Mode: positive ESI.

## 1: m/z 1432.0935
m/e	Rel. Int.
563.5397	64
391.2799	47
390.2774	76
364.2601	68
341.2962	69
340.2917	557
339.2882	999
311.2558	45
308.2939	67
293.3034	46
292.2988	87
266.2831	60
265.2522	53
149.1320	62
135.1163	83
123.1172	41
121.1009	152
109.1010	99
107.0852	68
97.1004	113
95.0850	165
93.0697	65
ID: Low-mass fragments fit 149.1320 C11H17+, 135.1163 C10H15+, 121.1009 C9H13+, 109.1010 C8H13+, 107.0852 C8H11+, 97.1004 C7H13+, 95.0850 C7H11+, 93.0697 C7H9+. Retention 58.2 min.

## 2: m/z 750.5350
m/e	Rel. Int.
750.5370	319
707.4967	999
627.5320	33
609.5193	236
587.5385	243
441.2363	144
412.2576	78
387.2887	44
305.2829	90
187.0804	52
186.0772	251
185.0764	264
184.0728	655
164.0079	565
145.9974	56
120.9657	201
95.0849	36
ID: Ion formula probably C41H78NNaO7P+. Likely class: Glycerophospholipids. A better scan would help confirm this. Confidence 0.86. Retention 58.1 min.
Peak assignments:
145.9974: C2H6NNaO3P+
164.0079: C2H8NNaO4P+
305.2829: C21H37O+
387.2887: C25H39O3+
412.2576: C20H40NNaO4P+
441.2363: C21H39NaO6P+
587.5385: C39H71O3+
609.5193: C39H70NaO3+
707.4967: C39H73NaO7P+ (loss of C2H5N)
750.5370: C41H78NNaO7P+ precursor

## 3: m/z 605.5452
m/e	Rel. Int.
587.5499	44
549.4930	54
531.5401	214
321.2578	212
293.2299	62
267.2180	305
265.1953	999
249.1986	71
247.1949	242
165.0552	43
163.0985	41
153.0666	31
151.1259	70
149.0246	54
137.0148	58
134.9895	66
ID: C39H73O4+; most likely C39H74O5 as [M+H-H2O]+. No structure assigned. Likely class: Glycerolipids. A better scan would help confirm this. Confidence 0.88. Retention 58.8 min.
Peak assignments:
265.1953: C20H25+
321.2578: C24H33+

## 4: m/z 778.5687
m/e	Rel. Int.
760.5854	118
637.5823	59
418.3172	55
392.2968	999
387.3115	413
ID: Ion formula probably C45H81NO7P+. Retention 58.8 min.

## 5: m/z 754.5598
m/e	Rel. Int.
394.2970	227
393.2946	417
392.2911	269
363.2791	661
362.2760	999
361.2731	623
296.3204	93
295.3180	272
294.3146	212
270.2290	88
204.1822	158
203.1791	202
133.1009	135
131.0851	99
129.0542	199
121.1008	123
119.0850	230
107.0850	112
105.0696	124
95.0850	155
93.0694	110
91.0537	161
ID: Low-mass fragments fit 133.1009 C10H13+, 131.0851 C10H11+, 129.0542 C6H9O3+, 121.1008 C9H13+, 119.0850 C9H11+, 107.0850 C8H11+, 105.0696 C8H9+, 95.0850 C7H11+, 93.0694 C7H9+, 91.0537 C7H7+. Retention 58.5 min.

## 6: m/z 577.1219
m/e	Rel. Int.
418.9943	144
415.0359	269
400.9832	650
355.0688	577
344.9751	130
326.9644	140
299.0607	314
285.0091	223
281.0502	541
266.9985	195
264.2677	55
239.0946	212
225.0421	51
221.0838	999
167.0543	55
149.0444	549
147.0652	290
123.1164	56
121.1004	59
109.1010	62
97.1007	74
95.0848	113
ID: Low-mass fragments fit 123.1164 C9H15+, 121.1004 C9H13+, 109.1010 C8H13+, 97.1007 C7H13+, 95.0848 C7H11+. Retention 58.9 min.

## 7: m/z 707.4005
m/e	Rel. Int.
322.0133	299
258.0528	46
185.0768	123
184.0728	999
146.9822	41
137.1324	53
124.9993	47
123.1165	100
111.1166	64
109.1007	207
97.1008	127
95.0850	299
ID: Low-mass fragments fit 137.1324 C10H17+, 123.1165 C9H15+, 111.1166 C8H15+, 109.1007 C8H13+, 97.1008 C7H13+, 95.0850 C7H11+. Retention 58.5 min.

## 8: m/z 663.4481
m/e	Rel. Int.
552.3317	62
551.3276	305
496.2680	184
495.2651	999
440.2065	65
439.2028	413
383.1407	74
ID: [M+H]+ of C42H63O4P, probably Tris(2,4-di-tert-butylphenyl)phosphate, CC(C)(C)c1ccc(OP(=O)(Oc2ccc(C(C)(C)C)cc2C(C)(C)C)Oc2ccc(C(C)(C)C)cc2C(C)(C)C)c(C(C)(C)C)c1. Likely class: Organic phosphoric acids and derivatives. Confidence 0.83. Retention 58.8 min.
Candidates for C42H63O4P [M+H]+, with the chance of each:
Tris(2,4-di-tert-butylphenyl)phosphate, CC(C)(C)c1ccc(OP(=O)(Oc2ccc(C(C)(C)C)cc2C(C)(C)C)Oc2ccc(C(C)(C)C)cc2C(C)(C)C)c(C(C)(C)C)c1 83%
other 17%
Peak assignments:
383.1407: C22H24O4P+
439.2028: C26H32O4P+
495.2651: C30H40O4P+
551.3276: C34H48O4P+

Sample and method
Organism or sample type: Homo sapiens
Mass spectrometer: LTQ Orbitrap Velos
This injection: method: lipidomics, positive mode; material: Calu-3 2B4 cells; treatment: MERS-CoV delta35 mutant infection; time: 0 hours
Dataset: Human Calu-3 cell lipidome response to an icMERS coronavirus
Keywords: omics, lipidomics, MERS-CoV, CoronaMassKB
